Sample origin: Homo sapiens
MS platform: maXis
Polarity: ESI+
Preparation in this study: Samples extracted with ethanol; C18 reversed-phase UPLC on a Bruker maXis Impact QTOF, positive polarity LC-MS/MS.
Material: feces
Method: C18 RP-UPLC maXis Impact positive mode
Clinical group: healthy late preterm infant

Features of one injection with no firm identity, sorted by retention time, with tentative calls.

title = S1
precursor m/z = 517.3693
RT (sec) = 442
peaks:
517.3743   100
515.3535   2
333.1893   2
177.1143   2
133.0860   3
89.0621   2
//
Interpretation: Ion formula probably C26H54NaO8+. This ion alone may not settle the call.

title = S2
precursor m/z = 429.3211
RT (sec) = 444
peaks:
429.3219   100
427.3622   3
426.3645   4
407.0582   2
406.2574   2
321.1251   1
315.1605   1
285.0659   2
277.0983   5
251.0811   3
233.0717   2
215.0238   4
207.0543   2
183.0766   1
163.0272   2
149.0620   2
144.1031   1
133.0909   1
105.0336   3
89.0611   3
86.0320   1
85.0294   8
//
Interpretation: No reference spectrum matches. No confident formula. Small ions: 89.0611 C4H9O2+, 85.0294 C4H5O2+.

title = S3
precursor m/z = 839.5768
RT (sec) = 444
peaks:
839.5769   100 [C41H84NaO15+ (precursor)]
836.6305   1
835.6269   1
707.4987   1 [C35H72NaO12+]
337.1097   1
134.0903   1
133.0860   1 [C6H13O3+]
89.0602   1 [C4H9O2+]
//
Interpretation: Ion formula probably C41H84NaO15+. A better scan would help confirm this. Estimated probability 0.70.
Chance of each structure for C41H84O15 [M+Na]+: CCCCCCCCCCCCCOCCOCCOCCOCCOCCOCCOCCOCCOCCOCCOCCOCCOCCOCCO (0.29); CC(C)CCCCCCCCCCOCCOCCOCCOCCOCCOCCOCCOCCOCCOCCOCCOCCOCCOCCO (0.03); something else (0.68)

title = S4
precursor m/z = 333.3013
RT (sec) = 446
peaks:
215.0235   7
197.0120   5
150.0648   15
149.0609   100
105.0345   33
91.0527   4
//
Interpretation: Ion formula probably C19H41O4+. A better scan would help confirm this.

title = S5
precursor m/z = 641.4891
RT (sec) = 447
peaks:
639.4095   5
465.3765   5
338.1093   13
337.1055   96
326.2047   16
325.2019   100 [C18H29O5+]
325.1019   5
227.2393   7 [C15H31O+]
183.2126   11 [C13H27+]
177.1140   26 [C8H17O4+]
149.0633   5
134.0907   6
133.0871   47 [C6H13O3+]
131.0706   7 [C6H11O3+]
117.0917   6 [C6H13O2+]
113.1354   5
89.0611   29 [C4H9O2+]
85.1019   9 [C6H13+]
//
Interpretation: Likely formula C33H68O11 ([M+H]+, ion C33H69O11+). A better scan would help confirm this. Estimated probability 0.80.
Chance of each structure for C33H68O11 [M+H]+: C13-Alcohol-10-ethoxylate, CCCCCCCCCCCCCOCCOCCOCCOCCOCCOCCOCCOCCOCCOCCO (0.24); something else (0.76)

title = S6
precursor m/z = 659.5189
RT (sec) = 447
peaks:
659.5195   12 [C39H72NaO6+ (precursor)]
642.4902   10
641.4884   27
459.2844   10
327.2037   5
316.2993   4
315.2889   6 [C19H39O3+]
283.1728   4
271.2666   5
265.1669   6 [C12H25O6+]
227.2424   9
221.1406   11
183.2115   16 [C13H27+]
178.1165   4
177.1136   60
175.0960   4 [C8H15O4+]
141.1650   7 [C10H21+]
134.0892   7
133.0877   100
131.0731   4
127.1501   9
117.0914   7 [C6H13O2+]
113.1346   7
99.1189   4
90.0627   5
89.0616   50
87.0469   4
85.1038   13
//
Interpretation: Ion formula probably C39H72NaO6+. This spectrum alone may not be enough to confirm it. Estimated probability 0.52.

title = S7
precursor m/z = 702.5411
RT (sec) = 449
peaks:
702.5367   36 [C35H76NO12+ (precursor)]
700.4470   5
686.5225   8
685.5171   30 [C35H73O12+ (loss of NH3)]
563.5049   6
503.3140   7
407.0590   16
365.1387   12
337.1129   5
315.2950   5
271.2656   9 [C17H35O2+]
265.1642   7 [C12H25O6+]
227.2396   7 [C15H31O+]
221.1404   12 [C10H21O5+]
184.0745   27 [C9H12O4+•]
183.2141   18
177.1131   48 [C8H17O4+]
161.1202   7
141.1646   7 [C10H21+]
134.0905   9
133.0873   100 [C6H13O3+]
127.1486   10 [C9H19+]
117.0930   17
113.1344   6
99.1185   10 [C7H15+]
89.0613   50 [C4H9O2+]
85.1029   12
71.0878   11
//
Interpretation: Ion formula probably C35H76NO12+. A better scan would help confirm this. Estimated probability 0.69.
Chance of each structure for C35H72O12 [M+NH4]+: CCCCCCCCCCCCCOCCOCCOCCOCCOCCOCCOCCOCCOCCOCCOCCO (0.22); CC(C)CCCCCCCCCCOCCOCCOCCOCCOCCOCCOCCOCCOCCOCCOCCO (0.04); something else (0.74)

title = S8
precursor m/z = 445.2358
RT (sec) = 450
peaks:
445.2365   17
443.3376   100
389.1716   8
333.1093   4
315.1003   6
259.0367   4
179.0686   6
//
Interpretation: Ion formula probably C20H39NaO7P+. Much of the strong signal is not assigned to this ion.

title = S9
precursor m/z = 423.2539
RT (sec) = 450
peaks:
237.0545   3
199.0022   17
181.9951   4
180.9911   100 [C4H6O6P+]
162.9805   34 [C4H4O5P+]
152.9964   45 [C3H6O5P+]
134.9852   9 [C3H4O4P+]
//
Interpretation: [M+H]+ of C20H39O7P; best candidate, uncertain: dibutyl 2-dibutoxyphosphorylbutanedioate, CCCCOC(=O)CC(C(=O)OCCCC)P(=O)(OCCCC)OCCCC. A better scan would help confirm this. Estimated probability 0.57.
Chance of each structure for C20H39O7P [M+H]+: dibutyl 2-dibutoxyphosphorylbutanedioate, CCCCOC(=O)CC(C(=O)OCCCC)P(=O)(OCCCC)OCCCC (0.57); something else (0.43)

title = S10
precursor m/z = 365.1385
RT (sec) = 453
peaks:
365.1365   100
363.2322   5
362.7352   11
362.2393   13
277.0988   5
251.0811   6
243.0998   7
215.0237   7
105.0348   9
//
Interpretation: Ion formula probably C20H22NaO5+. A better scan would help confirm this.

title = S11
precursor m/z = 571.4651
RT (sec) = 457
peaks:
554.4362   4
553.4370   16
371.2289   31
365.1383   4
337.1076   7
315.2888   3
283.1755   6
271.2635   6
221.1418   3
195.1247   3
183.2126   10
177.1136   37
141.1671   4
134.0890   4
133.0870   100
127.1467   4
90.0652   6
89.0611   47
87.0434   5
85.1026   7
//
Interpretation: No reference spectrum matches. No confident formula. Small ions: 89.0611 C4H9O2+, 87.0434 C4H7O2+, 85.1026 C6H13+.

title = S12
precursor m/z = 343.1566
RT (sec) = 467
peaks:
215.0205   4
164.0816   13
163.0765   100 [C10H11O2+]
106.0387   6
105.0344   97 [C7H5O+]
105.0116   5
//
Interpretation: [M+H]+ of C20H22O5; best candidate, uncertain: Di(propylene glycol) dibenzoate, CC(COCC(C)OC(=O)c1ccccc1)OC(=O)c1ccccc1. Likely class: Benzene and substituted derivatives. Estimated probability 0.61.
Chance of each structure for C20H22O5 [M+H]+: Di(propylene glycol) dibenzoate, CC(COCC(C)OC(=O)c1ccccc1)OC(=O)c1ccccc1 (0.61); 2-(2-benzoyloxypropoxy)propyl benzoate, CC(COC(=O)c1ccccc1)OCC(C)OC(=O)c1ccccc1 (0.11); 3-(3-benzoyloxypropoxy)propyl benzoate, O=C(OCCCOCCCOC(=O)c1ccccc1)c1ccccc1 (0.10); 2-(1-benzoyloxypropan-2-yloxy)propyl benzoate, CC(COC(=O)c1ccccc1)OC(C)COC(=O)c1ccccc1 (0.09); something else (0.09)

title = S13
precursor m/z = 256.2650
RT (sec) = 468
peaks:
256.2650   100 [C16H34NO+ (precursor)]
172.1680   3
130.1246   4
116.1090   4
102.0916   16 [C5H12NO+]
88.0765   11 [C4H10NO+]
//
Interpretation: Tentatively Palmitamide, CCCCCCCCCCCCCCCC(N)=O or a related isomer (C16H33NO, [M+H]+). Likely class: Fatty Acyls. Estimated probability 0.67.
Chance of each structure for C16H33NO [M+H]+: Palmitamide, CCCCCCCCCCCCCCCC(N)=O (0.49); N-methylpentadecanamide, CCCCCCCCCCCCCCC(=O)NC (0.05); something else (0.46)

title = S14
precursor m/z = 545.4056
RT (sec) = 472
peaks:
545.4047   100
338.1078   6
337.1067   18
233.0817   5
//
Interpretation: Ion formula probably C28H58NaO8+. This ion alone may not settle the call.

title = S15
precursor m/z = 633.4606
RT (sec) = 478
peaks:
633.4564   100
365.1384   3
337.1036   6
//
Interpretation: Ion formula probably C32H66NaO10+. This ion alone may not settle the call.

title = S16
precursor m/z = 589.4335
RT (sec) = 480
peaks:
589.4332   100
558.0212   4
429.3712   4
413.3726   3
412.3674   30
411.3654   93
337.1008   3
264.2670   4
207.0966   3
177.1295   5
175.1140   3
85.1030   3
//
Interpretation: Ion formula probably C30H62NaO9+. This ion alone may not settle the call.

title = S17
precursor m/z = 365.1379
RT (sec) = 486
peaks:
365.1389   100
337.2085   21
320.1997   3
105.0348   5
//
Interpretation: Composition C20H22NaO5+; not identified further. A better scan would help confirm this.

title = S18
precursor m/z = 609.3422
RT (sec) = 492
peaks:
609.3430   100 [C34H50NaO8+ (precursor)]
365.1341   5
337.1061   15 [C18H18NaO5+]
//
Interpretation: Ion formula probably C34H50NaO8+. Estimated probability 0.77.

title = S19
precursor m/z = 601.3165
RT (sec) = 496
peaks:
601.3137   100 [C28H51NaO10P+ (precursor)]
546.2565   5
545.2542   13 [C24H43NaO10P+ (loss of C4H8)]
528.2376   5
527.2430   19 [C24H41NaO9P+ (loss of C4H10O)]
500.2506   4
499.2460   12
478.3490   4
472.1805   4
471.1813   11
365.1399   7 [C15H26O8P+]
338.1042   5
337.1117   6
315.0975   36 [C12H21NaO6P+]
259.0356   14 [C8H13NaO6P+]
179.0680   15 [C8H12NaO3+]
//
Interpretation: Likely formula C28H51O10P ([M+Na]+, ion C28H51NaO10P+). Estimated probability 0.81.
